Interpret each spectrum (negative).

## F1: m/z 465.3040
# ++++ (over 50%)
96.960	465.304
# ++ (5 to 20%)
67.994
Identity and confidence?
Likely cholesterol sulfate, CC(C)CCCC(C)C1CCC2C3CC=C4CC(OS(=O)(=O)O)CCC4(C)C3CCC12C or a close isomer (C27H46O4S, [M-H]-). Class: Steroids and steroid derivatives. It comes off at 993 s. Energy setting: 30.
Candidates for C27H46O4S [M-H]-, with the chance of each: cholesterol sulfate, CC(C)CCCC(C)C1CCC2C3CC=C4CC(OS(=O)(=O)O)CCC4(C)C3CCC12C, p=0.41; CC(CCC(C)(C)C)C1CCC2C3CC=C4CC(OS(=O)(=O)O)CCC4(C)C3CCC12C, p=0.06; CC(C)CCCC(C)C1CC2C3CC=C4CC(OS(=O)(=O)O)CCC4(C)C3CCC2(C)C1, p=0.05; 5a-cholest-7-en-3b-ol sulfate, CC(C)CCCC(C)C1CCC2C3=CCC4CC(OS(=O)(=O)O)CCC4(C)C3CCC21C, p=0.04; not listed, p=0.44
Peak assignments: 465.304 C27H45O4S- (precursor); 96.960 HO4S-

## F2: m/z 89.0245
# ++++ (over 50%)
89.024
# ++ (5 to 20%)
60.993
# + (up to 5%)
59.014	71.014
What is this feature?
Likely Dihydroxyacetone, O=C(CO)CO or a close isomer (C3H6O3, [M-H]-). It comes off at 1183 s. Energy setting: 30.
Candidates for C3H6O3 [M-H]-, with the chance of each: Dihydroxyacetone, O=C(CO)CO, p=0.26; Lactic acid, CC(O)C(=O)O, p=0.15; 3-hydroxypropionic acid, O=C(O)CCO, p=0.07; not listed, p=0.52
Peak assignments: 89.024 C3H5O3- (precursor); 71.014 C3H3O2- (H2O lost); 60.993 CHO3- (C2H4 lost); 59.014 C2H3O2- (CH2O lost)

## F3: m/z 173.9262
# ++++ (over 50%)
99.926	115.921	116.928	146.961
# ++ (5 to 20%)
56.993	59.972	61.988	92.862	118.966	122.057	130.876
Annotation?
Reads as inorganic or metal-containing ion. It comes off at 1085 s. Energy setting: 30.

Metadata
Mass spectrometer: Thermo Scientific Q Exactive Plus
